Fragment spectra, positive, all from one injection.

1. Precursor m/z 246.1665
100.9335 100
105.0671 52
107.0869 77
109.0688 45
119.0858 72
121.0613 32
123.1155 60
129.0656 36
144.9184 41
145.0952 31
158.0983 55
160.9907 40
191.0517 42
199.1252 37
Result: Formula: undetermined. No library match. It comes off at 11.0 min.

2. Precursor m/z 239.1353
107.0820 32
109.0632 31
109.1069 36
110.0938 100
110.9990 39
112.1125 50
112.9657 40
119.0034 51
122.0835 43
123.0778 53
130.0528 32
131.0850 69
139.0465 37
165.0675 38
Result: By mass alone: 112.1125 C7H14N+. Formula: undetermined. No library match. It comes off at 10.8 min.

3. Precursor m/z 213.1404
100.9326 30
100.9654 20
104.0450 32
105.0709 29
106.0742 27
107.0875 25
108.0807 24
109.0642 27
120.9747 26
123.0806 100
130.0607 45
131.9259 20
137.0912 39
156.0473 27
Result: By mass alone: 108.0807 C7H10N+, 105.0709 C8H9+. Formula: undetermined. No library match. It comes off at 11.1 min.

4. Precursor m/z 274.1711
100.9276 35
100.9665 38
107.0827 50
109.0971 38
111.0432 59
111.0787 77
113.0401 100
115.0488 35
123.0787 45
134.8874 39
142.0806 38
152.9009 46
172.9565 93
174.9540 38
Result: Formula: undetermined. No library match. It comes off at 11.2 min.

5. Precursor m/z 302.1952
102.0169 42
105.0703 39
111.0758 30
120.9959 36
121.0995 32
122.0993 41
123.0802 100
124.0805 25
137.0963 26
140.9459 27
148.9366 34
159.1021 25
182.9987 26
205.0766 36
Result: Best ion formula, uncertain: C15H28NO5+. Much of the strong signal is not assigned to this ion. It comes off at 10.9 min.

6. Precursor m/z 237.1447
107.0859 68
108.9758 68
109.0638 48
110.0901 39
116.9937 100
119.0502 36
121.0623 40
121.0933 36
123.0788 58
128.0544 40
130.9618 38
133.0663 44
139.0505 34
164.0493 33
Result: Formula: undetermined. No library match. It comes off at 11.0 min.

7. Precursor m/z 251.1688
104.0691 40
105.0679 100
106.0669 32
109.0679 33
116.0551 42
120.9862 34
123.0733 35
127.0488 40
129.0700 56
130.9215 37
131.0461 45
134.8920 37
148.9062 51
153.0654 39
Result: Formula: undetermined. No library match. It comes off at 11.0 min.

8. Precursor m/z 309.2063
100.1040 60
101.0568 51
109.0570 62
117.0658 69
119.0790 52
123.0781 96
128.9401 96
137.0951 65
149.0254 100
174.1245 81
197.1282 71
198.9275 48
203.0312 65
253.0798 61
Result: Formula: undetermined. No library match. It comes off at 10.6 min.

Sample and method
Listed for the study as a whole: rat, mouse
Mass spectrometer: 6530 QTOF/MS
Preparation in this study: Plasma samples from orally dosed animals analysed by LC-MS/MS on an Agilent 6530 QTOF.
Sample: time: 4 h; material: plasma
Project: sildenafil oral dosing in vivo data at rat, mouse
